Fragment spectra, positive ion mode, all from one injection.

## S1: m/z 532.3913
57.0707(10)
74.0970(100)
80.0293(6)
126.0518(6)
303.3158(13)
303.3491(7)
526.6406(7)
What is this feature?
Composition C32H55NO3P+; not identified further. Class: Benzene and substituted derivatives. This scan alone may not settle the call. Confidence 0.90. tR 392 s.
Annotated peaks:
57.0707 C4H9+

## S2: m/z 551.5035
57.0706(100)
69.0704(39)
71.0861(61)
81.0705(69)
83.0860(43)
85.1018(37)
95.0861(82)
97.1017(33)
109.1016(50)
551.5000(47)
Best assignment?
Tentative composition C35H67O4+. tR 356 s.
Annotated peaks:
57.0706 C4H9+
69.0704 C5H9+
71.0861 C5H11+
81.0705 C6H9+
83.0860 C6H11+
85.1018 C6H13+
95.0861 C7H11+
97.1017 C7H13+
109.1016 C8H13+
551.5000 precursor

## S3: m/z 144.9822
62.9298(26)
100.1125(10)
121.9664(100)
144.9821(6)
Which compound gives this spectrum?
Reads as inorganic or metal-containing ion. Confidence 0.80. tR 429 s.

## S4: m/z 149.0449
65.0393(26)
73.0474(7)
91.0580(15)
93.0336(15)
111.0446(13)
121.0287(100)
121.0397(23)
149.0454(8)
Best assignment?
By mass alone: 111.0446 C6H7O2+. tR 349 s.

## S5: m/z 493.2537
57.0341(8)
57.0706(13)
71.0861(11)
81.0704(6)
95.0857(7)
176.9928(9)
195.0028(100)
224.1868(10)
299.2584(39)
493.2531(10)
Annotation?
Probably LPG 15:0, C21H43O9P, as [M+Na]+. Confidence 0.89. tR 436 s.
Annotated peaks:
57.0341 C3H5O+
57.0706 C4H9+
71.0861 C5H11+
81.0704 C6H9+
95.0857 C7H11+
176.9928 C3H7NaO5P+
195.0028 C3H9NaO6P+
299.2584 C18H35O3+
493.2531 precursor

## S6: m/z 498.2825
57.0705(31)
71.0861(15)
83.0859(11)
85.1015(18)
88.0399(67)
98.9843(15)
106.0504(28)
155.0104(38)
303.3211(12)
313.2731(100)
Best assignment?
Composition C22H45NO9P+; not identified further. Class: Glycerophospholipids. Confidence 1.00. tR 358 s.
Annotated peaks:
57.0705 C4H9+
71.0861 C5H11+
83.0859 C6H11+
85.1015 C6H13+
88.0399 C3H6NO2+
98.9843 H4O4P+
106.0504 C3H8NO3+
155.0104 C3H8O5P+

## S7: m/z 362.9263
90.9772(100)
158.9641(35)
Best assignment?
Probably not a sample metabolite as such: salt cluster ion, C5H5O10Na6+. Confidence 0.94. tR 488 s.

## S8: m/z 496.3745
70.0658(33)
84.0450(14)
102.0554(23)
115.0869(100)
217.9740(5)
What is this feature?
Tentative composition C27H50N3O5+. Confidence 0.62. tR 351 s.
Annotated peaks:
70.0658 C4H8N+
84.0450 C4H6NO+
102.0554 C4H8NO2+
115.0869 C5H11N2O+

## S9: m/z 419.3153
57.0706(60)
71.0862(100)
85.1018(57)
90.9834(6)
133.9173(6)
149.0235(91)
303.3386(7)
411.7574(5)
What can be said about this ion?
Ion C26H43O4+, likely [M+H]+ of C26H42O4; structure open. Class: Benzene and substituted derivatives. Confidence 0.97. tR 361 s.
Annotated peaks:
57.0706 C4H9+
71.0862 C5H11+
85.1018 C6H13+
149.0235 C8H5O3+
Candidates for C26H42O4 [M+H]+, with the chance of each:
Diisononyl phthalate, CC(C)CCCCCCOC(=O)c1ccccc1C(=O)OCCCCCCC(C)C: 30%
Bis(3,5,5-trimethylhexyl) phthalate, CC(CCOC(=O)c1ccccc1C(=O)OCCC(C)CC(C)(C)C)CC(C)(C)C: 5%
bis(2,4-dimethylheptyl) benzene-1,2-dicarboxylate, CCCC(C)CC(C)COC(=O)c1ccccc1C(=O)OCC(C)CC(C)CCC: 3%
something else: 62%

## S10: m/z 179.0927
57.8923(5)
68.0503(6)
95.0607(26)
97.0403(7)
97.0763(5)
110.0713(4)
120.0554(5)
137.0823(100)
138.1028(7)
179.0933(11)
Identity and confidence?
Ion C8H11N4O+, likely [M+H]+ of C8H10N4O; structure open. Confidence 0.90. tR 481 s.
Annotated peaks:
68.0503 C4H6N+
95.0607 C5H7N2+ loss of C3H4N2O
97.0403 C4H5N2O+ loss of C4H6N2
97.0763 C5H9N2+ loss of C3H2N2O
110.0713 C5H8N3+ loss of C3H3NO
120.0554 C6H6N3+ loss of C2H5NO
137.0823 C6H9N4+ loss of C2H2O
179.0933 precursor

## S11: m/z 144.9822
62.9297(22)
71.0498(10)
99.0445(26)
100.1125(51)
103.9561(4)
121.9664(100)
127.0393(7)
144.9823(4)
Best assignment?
Reads as inorganic or metal-containing ion. This scan alone may not settle the call. Confidence 0.78. tR 356 s.

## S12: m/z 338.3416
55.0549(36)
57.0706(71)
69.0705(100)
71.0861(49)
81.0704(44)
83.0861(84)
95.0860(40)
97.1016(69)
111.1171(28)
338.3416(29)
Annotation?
Ion C22H44NO+, likely [M+H]+ of C22H43NO; structure open. Class: Fatty Acyls. Confidence 0.93. tR 391 s.
Annotated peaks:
55.0549 C4H7+
57.0706 C4H9+
69.0705 C5H9+
71.0861 C5H11+
81.0704 C6H9+
83.0861 C6H11+
95.0860 C7H11+
97.1016 C7H13+
111.1171 C8H15+
338.3416 precursor

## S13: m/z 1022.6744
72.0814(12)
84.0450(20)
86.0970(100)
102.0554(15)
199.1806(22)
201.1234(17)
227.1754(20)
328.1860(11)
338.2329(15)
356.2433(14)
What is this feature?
Ion C52H92N7O13+, likely [M+H]+ of C52H91N7O13; structure open. Class: Peptidomimetics. Confidence 1.00. tR 371 s.
Annotated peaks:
72.0814 C4H10N+
84.0450 C4H6NO+
86.0970 C5H12N+
102.0554 C4H8NO2+
199.1806 C11H23N2O+
201.1234 C9H17N2O3+
227.1754 C12H23N2O2+
328.1860 C13H24N6O4+•
338.2329 C19H32NO4+
356.2433 C19H34NO5+
Candidates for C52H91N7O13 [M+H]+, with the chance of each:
Surfactin B, CC(C)CCCCCCCCC1CC(=O)NC(CCC(=O)O)C(=O)NC(CC(C)C)C(=O)NC(CC(C)C)C(=O)NC(C(C)C)C(=O)NC(CC(=O)O)C(=O)NC(CC(C)C)C(=O)NC(CC(C)C)C(=O)O1: 30%
CCC(C)CCCCCCCC1CC(=O)NC(CCC(=O)O)C(=O)NC(CC(C)C)C(=O)NC(CC(C)C)C(=O)NC(C(C)C)C(=O)NC(CC(=O)O)C(=O)NC(CC(C)C)C(=O)NC(CC(C)C)C(=O)O1: 17%
CCC(C)C1NC(=O)C(CC(C)C)NC(=O)C(CC(=O)O)NC(=O)C(C(C)C)NC(=O)C(CC(C)C)NC(=O)C(CC(C)C)NC(=O)C(CCC(=O)O)NC(=O)CC(CCCCCCCCC(C)C)OC1=O: 16%
Surfactin, CCCCCCCCCCCC1CC(=O)NC(CCC(=O)O)C(=O)NC(CC(C)C)C(=O)NC(CC(C)C)C(=O)NC(C(C)C)C(=O)NC(CC(=O)O)C(=O)NC(CC(C)C)C(=O)NC(CC(C)C)C(=O)O1: 9%
something else: 28%

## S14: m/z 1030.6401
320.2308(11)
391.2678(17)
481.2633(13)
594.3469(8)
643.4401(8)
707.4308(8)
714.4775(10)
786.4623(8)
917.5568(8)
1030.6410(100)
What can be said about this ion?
Ion C51H89N7NaO13+, likely [M+Na]+ of C51H89N7O13; structure open. Confidence 0.99. tR 367 s.
Annotated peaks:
917.5568 C45H78N6NaO12+
1030.6410 precursor
Candidates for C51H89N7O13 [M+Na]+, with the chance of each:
Surfactin A, CC(C)CCCCCCCC1CC(=O)NC(CCC(=O)O)C(=O)NC(CC(C)C)C(=O)NC(CC(C)C)C(=O)NC(C(C)C)C(=O)NC(CC(=O)O)C(=O)NC(CC(C)C)C(=O)NC(CC(C)C)C(=O)O1: 17%
CCC(C)C1NC(=O)C(CC(C)C)NC(=O)C(CC(=O)O)NC(=O)C(C(C)C)NC(=O)C(CC(C)C)NC(=O)C(CC(C)C)NC(=O)C(CCC(=O)O)NC(=O)CC(CCCCCCCC(C)C)OC1=O: 8%
CCC(C)CCCCCCC1CC(=O)NC(CCC(=O)O)C(=O)NC(CC(C)C)C(=O)NC(CC(C)C)C(=O)NC(C(C)C)C(=O)NC(CC(=O)O)C(=O)NC(CC(C)C)C(=O)NC(CC(C)C)C(=O)O1: 8%
CCC(C)CCCCCCC1CC(=O)NC(CCC(=O)O)C(=O)NC(CC(C)C)C(=O)NC(CC(C)C)C(=O)NC(C(C)C)C(=O)NC(CC(=O)O)C(=O)NC(CC(C)C)C(=O)NC(C(C)CC)C(=O)O1: 6%
Gageostatin C, CCC(C)CC(C)CCCC=CC(=O)NC(CCC(=O)O)C(=O)NC(CC(C)C)C(=O)NC(CC(C)C)C(=O)NC(C(=O)NC(CC(=O)O)C(=O)NC(CC(C)C)C(=O)NC(CC(C)C)C(=O)O)C(C)C: 3%
something else: 58%

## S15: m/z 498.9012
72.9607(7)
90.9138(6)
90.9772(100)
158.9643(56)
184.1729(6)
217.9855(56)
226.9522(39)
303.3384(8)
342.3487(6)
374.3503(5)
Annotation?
Probably not a sample metabolite as such: salt cluster ion, C7H3O10F6Na6+. Confidence 0.96. tR 487 s.

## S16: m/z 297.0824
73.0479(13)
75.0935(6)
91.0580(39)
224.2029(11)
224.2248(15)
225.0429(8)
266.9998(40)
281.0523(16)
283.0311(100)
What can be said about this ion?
Probably not a sample metabolite as such: iron adduct ion, FeC10H25O4S+. Confidence 0.68. tR 350 s.

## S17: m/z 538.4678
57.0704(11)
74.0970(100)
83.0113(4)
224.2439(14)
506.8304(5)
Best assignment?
By mass alone: 74.0970 C4H12N+, 57.0704 C4H9+. tR 361 s.

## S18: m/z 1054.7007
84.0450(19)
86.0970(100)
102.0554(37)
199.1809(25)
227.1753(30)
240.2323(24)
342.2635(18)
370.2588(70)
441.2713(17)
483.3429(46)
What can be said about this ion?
Tentatively CCC(C)CCCCCCCCC(O)CC(=O)NC(CCC(=O)O)C(=O)NC(CC(C)C)C(=O)NC(CC(C)C)C(=O)NC(C(=O)NC(CC(=O)O)C(=O)NC(CC(C)C)C(=O)NC(CC(C)C)C(=O)O)C(C)C or a related isomer (C53H95N7O14, [M+H]+). Class: Carboxylic acids and derivatives. Confidence 0.52. tR 363 s.
Annotated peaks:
84.0450 C4H6NO+
86.0970 C5H12N+
102.0554 C4H8NO2+
199.1809 C11H23N2O+
227.1753 C12H23N2O2+
240.2323 C15H30NO+
370.2588 C20H36NO5+
483.3429 C26H47N2O6+
Candidates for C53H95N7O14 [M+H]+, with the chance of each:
CCC(C)CCCCCCCCC(O)CC(=O)NC(CCC(=O)O)C(=O)NC(CC(C)C)C(=O)NC(CC(C)C)C(=O)NC(C(=O)NC(CC(=O)O)C(=O)NC(CC(C)C)C(=O)NC(CC(C)C)C(=O)O)C(C)C: 19%
CC(C)CCCCCCCCCC(O)CC(=O)NC(CCC(=O)O)C(=O)NC(CC(C)C)C(=O)NC(CC(C)C)C(=O)NC(C(=O)NC(CC(=O)O)C(=O)NC(CC(C)C)C(=O)NC(CC(C)C)C(=O)O)C(C)C: 12%
Gageostatin B, CCC(C)CC(C)CCCCCC(O)CC(=O)NC(CCC(=O)O)C(=O)NC(CC(C)C)C(=O)NC(CC(C)C)C(=O)NC(C(=O)NC(CC(=O)O)C(=O)NC(CC(C)C)C(=O)NC(CC(C)C)C(=O)O)C(C)C: 5%
something else: 64%

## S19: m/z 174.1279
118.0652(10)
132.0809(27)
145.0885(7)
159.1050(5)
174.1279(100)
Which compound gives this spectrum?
Tentatively 2,2,4-Trimethyl-1,2-dihydroquinoline, CC1=CC(C)(C)Nc2ccccc21 or a related isomer (C12H15N, [M+H]+). Confidence 0.54. tR 429 s.
Annotated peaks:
118.0652 C8H8N+ loss of C4H8
132.0809 C9H10N+ loss of C3H6
145.0885 C10H11N+•
159.1050 C11H13N+•
174.1279 precursor
Candidates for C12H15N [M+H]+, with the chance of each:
2,2,4-Trimethyl-1,2-dihydroquinoline, CC1=CC(C)(C)Nc2ccccc21: 44%
something else: 56%

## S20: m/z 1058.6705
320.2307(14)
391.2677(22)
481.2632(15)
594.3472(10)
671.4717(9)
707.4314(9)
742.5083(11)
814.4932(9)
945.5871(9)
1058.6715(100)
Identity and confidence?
Ion C53H93N7NaO13+, likely [M+Na]+ of C53H93N7O13; structure open. Class: Peptidomimetics. Confidence 0.99. tR 374 s.
Annotated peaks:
945.5871 C47H82N6NaO12+
1058.6715 precursor
Candidates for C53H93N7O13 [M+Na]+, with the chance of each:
Surfactin C, CC(C)CCCCCCCCCC1CC(O)=NC(CCC(=O)O)C(O)=NC(CC(C)C)C(O)=NC(CC(C)C)C(O)=NC(C(C)C)C(O)=NC(CC(=O)O)C(O)=NC(CC(C)C)C(O)=NC(CC(C)C)C(=O)O1: 30%
CC(C)CCCCCCCCCCC1OC(=O)C(CC(C)C)NC(=O)C(CC(C)C)NC(=O)C(CC(=O)O)NC(=O)C(C(C)C)NC(=O)C(CC(C)C)NC(=O)C(CC(C)C)NC(=O)C(CCC(=O)O)NC1=O: 10%
CCCCCCCCCCCCC1CC(=O)NC(CCC(=O)O)C(=O)NC(CC(C)C)C(=O)NC(CC(C)C)C(=O)NC(C(C)C)C(=O)NC(CC(=O)O)C(=O)NC(CC(C)C)C(=O)NC(CC(C)C)C(=O)O1: 10%
CCC(C)CCCCCCCCC1CC(O)=NC(CCC(=O)O)C(O)=NC(CC(C)C)C(O)=NC(CC(C)C)C(O)=NC(C(C)C)C(O)=NC(CC(=O)O)C(O)=NC(CC(C)C)C(O)=NC(CC(C)C)C(=O)O1: 6%
CCC(C)CCCCCCCCC1CC(=O)NC(CCC(=O)O)C(=O)NC(CC(C)C)C(=O)NC(CC(C)C)C(=O)NC(C(C)C)C(=O)NC(CC(=O)O)C(=O)NC(CC(C)C)C(=O)NC(C(C)CC)C(=O)O1: 6%
something else: 38%

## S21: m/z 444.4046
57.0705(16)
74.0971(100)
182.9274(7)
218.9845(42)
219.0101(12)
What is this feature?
Tentative composition C26H54NO4+. Confidence 0.87. tR 394 s.
Annotated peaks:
57.0705 C4H9+
74.0971 C4H12N+
Candidates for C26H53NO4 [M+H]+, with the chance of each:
(1-hydroxy-3-octadecoxypropan-2-yl) N-butylcarbamate, CCCCCCCCCCCCCCCCCCOCC(CO)OC(=O)NCCCC: 23%
something else: 77%

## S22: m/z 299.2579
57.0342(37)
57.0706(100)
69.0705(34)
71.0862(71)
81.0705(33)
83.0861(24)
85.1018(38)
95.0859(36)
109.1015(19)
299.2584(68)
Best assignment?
Probably MG 15:0, C18H36O4, as [M+H-H2O]+. Confidence 0.81. tR 357 s.
Annotated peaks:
57.0342 C3H5O+
57.0706 C4H9+
69.0705 C5H9+
71.0862 C5H11+
81.0705 C6H9+
83.0861 C6H11+
85.1018 C6H13+
95.0859 C7H11+
109.1015 C8H13+
299.2584 precursor

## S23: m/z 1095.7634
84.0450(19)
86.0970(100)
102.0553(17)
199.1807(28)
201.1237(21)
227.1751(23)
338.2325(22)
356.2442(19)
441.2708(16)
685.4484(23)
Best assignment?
Tentative composition C56H103N8O13+. Confidence 0.69. tR 371 s.
Annotated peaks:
84.0450 C4H6NO+
86.0970 C5H12N+
102.0553 C4H8NO2+
199.1807 C11H23N2O+
201.1237 C9H17N2O3+
227.1751 C12H23N2O2+
338.2325 C19H32NO4+

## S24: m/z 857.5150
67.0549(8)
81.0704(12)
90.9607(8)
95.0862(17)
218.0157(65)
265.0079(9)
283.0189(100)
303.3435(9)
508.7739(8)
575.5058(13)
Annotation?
Ion C43H79NaO13P+, likely [M+Na]+ of C43H79O13P; structure open. Class: Glycerophospholipids. Confidence 0.80. tR 353 s.
Annotated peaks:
67.0549 C5H7+
81.0704 C6H9+
95.0862 C7H11+
283.0189 C6H13NaO9P+
575.5058 C37H67O4+

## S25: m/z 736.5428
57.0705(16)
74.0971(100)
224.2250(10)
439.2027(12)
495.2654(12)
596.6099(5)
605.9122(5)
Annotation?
Tentative composition C51H71NNaO+. This scan alone may not settle the call. Confidence 0.79. tR 386 s.
Annotated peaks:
57.0705 C4H9+
74.0971 C4H12N+
439.2027 C31H28NaO+
495.2654 C35H36NaO+

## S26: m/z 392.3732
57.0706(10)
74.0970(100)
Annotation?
Tentative composition C22H50NO4+. This scan alone may not settle the call. Confidence 0.81. tR 357 s.
Annotated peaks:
57.0706 C4H9+
74.0970 C4H12N+

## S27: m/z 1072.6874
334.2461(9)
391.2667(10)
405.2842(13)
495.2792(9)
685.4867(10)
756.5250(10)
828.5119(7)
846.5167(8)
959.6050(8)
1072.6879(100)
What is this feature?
Likely Surfactin D, CC(C)CCCCCCCCCCC1CC(=O)NC(CCC(=O)O)C(=O)NC(CC(C)C)C(=O)NC(CC(C)C)C(=O)NC(C(C)C)C(=O)NC(CC(=O)O)C(=O)NC(CC(C)C)C(=O)NC(CC(C)C)C(=O)O1 or a close isomer (C54H95N7O13, [M+Na]+). Class: Peptidomimetics. Confidence 0.82. tR 378 s.
Annotated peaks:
391.2667 C16H35N6O5+
846.5167 C37H73N7NaO13+
1072.6879 precursor
Candidates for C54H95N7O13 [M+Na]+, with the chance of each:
CCC(C)CCCCCCCCC1CC(=O)NC(CCC(=O)OC)C(=O)NC(CC(C)C)C(=O)NC(CC(C)C)C(=O)NC(C(C)C)C(=O)NC(CC(=O)O)C(=O)NC(CC(C)C)C(=O)NC(CC(C)C)C(=O)O1: 8%
Surfactin D, CC(C)CCCCCCCCCCC1CC(=O)NC(CCC(=O)O)C(=O)NC(CC(C)C)C(=O)NC(CC(C)C)C(=O)NC(C(C)C)C(=O)NC(CC(=O)O)C(=O)NC(CC(C)C)C(=O)NC(CC(C)C)C(=O)O1: 4%
CCC(C)C1NC(=O)C(CC(C)C)NC(=O)C(CC(=O)O)NC(=O)C(C(C)C)NC(=O)C(CC(C)C)NC(=O)C(CC(C)C)NC(=O)C(CCC(=O)O)NC(=O)CC(CCCCCCCCCCC(C)C)OC1=O (in silico): 3%
something else: 85%

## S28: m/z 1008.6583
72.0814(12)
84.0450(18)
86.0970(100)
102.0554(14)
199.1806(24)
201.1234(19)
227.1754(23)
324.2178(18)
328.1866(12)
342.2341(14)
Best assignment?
Ion C51H90N7O13+, likely [M+H]+ of C51H89N7O13; structure open. Class: Peptidomimetics. Confidence 0.94. tR 366 s.
Annotated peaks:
72.0814 C4H10N+
84.0450 C4H6NO+
86.0970 C5H12N+
102.0554 C4H8NO2+
199.1806 C11H23N2O+
201.1234 C9H17N2O3+
227.1754 C12H23N2O2+
328.1866 C15H26N3O5+
342.2341 C26H30+•
Candidates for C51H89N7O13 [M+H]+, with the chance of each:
CC(C)CCCCCCCCC1CC(=O)NC(CCC(=O)O)C(=O)NC(CC(C)C)C(=O)NC(CC(C)C)C(=O)NC(C(C)C)C(=O)NC(CC(=O)O)C(=O)NC(CC(C)C)C(=O)NC(C(C)C)C(=O)O1: 27%
CCCCCCCCCCCC1CC(=O)NC(CCC(=O)O)C(=O)NC(CC(C)C)C(=O)NC(CC(C)C)C(=O)NC(C(C)C)C(=O)NC(CC(=O)O)C(=O)NC(CC(C)C)C(=O)NC(C(C)C)C(=O)O1 (in silico): 5%
CCC(C)CCCCCCCC1CC(=O)NC(CCC(=O)O)C(=O)NC(CC(C)C)C(=O)NC(CC(C)C)C(=O)NC(C(C)C)C(=O)NC(CC(=O)O)C(=O)NC(CC(C)C)C(=O)NC(C(C)C)C(=O)O1: 4%
something else: 64%

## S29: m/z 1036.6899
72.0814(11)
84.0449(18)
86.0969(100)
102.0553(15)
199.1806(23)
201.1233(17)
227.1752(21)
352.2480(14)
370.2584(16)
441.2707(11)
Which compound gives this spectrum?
Ion C53H94N7O13+, likely [M+H]+ of C53H93N7O13; structure open. Class: Peptidomimetics. Confidence 1.00. tR 378 s.
Annotated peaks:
72.0814 C4H10N+
84.0449 C4H6NO+
86.0969 C5H12N+
102.0553 C4H8NO2+
199.1806 C11H23N2O+
201.1233 C9H17N2O3+
227.1752 C12H23N2O2+
352.2480 C20H34NO4+
Candidates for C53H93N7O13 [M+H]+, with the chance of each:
Surfactin C, CC(C)CCCCCCCCCC1CC(O)=NC(CCC(=O)O)C(O)=NC(CC(C)C)C(O)=NC(CC(C)C)C(O)=NC(C(C)C)C(O)=NC(CC(=O)O)C(O)=NC(CC(C)C)C(O)=NC(CC(C)C)C(=O)O1: 30%
CCCCCCCCCCCCC1CC(=O)NC(CCC(=O)O)C(=O)NC(CC(C)C)C(=O)NC(CC(C)C)C(=O)NC(C(C)C)C(=O)NC(CC(=O)O)C(=O)NC(CC(C)C)C(=O)NC(CC(C)C)C(=O)O1: 15%
CC(C)CCCCCCCCCCC1OC(=O)C(CC(C)C)NC(=O)C(CC(C)C)NC(=O)C(CC(=O)O)NC(=O)C(C(C)C)NC(=O)C(CC(C)C)NC(=O)C(CC(C)C)NC(=O)C(CCC(=O)O)NC1=O: 7%
CCC(C)CCCCCCCCC1CC(O)=NC(CCC(=O)O)C(O)=NC(CC(C)C)C(O)=NC(CC(C)C)C(O)=NC(C(C)C)C(O)=NC(CC(=O)O)C(O)=NC(CC(C)C)C(O)=NC(CC(C)C)C(=O)O1: 6%
CCC(C)CCCCCCCCC1CC(=O)NC(CCC(=O)O)C(=O)NC(CC(C)C)C(=O)NC(CC(C)C)C(=O)NC(C(C)C)C(=O)NC(CC(=O)O)C(=O)NC(CC(C)C)C(=O)NC(C(C)CC)C(=O)O1: 5%
something else: 37%

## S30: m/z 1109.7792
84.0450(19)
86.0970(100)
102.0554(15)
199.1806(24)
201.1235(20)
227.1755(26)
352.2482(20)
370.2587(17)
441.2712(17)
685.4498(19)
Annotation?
Ion C57H105N8O13+, likely [M+NH4]+ of C57H101N7O13; structure open. Class: Peptidomimetics. Confidence 0.89. tR 375 s.
Annotated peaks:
84.0450 C4H6NO+
86.0970 C5H12N+
102.0554 C4H8NO2+
199.1806 C11H23N2O+
201.1235 C9H17N2O3+
227.1755 C12H23N2O2+
352.2482 C20H34NO4+
370.2587 C20H36NO5+

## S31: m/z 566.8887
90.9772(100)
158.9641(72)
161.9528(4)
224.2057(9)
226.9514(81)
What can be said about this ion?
Reads as inorganic or metal-containing ion. Confidence 0.80. tR 488 s.

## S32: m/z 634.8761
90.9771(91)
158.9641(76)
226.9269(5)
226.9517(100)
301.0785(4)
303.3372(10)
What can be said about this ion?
Reads as inorganic or metal-containing ion. Confidence 0.80. tR 488 s.

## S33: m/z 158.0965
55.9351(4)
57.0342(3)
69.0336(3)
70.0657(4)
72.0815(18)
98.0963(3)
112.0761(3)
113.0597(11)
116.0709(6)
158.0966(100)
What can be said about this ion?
Tentative composition C11H12N+. Possibly formed in the source. tR 346 s.

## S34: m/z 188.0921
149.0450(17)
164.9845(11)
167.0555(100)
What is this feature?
Reads as siloxane background ion. Confidence 0.95. tR 357 s.

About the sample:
Organisms in the study include: Botrytis cinerea, Bacillus subtilis
MS platform: Q Exactive HF
This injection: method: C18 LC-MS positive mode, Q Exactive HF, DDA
Dataset: Botrytis-Bacillus - Interaction
Repository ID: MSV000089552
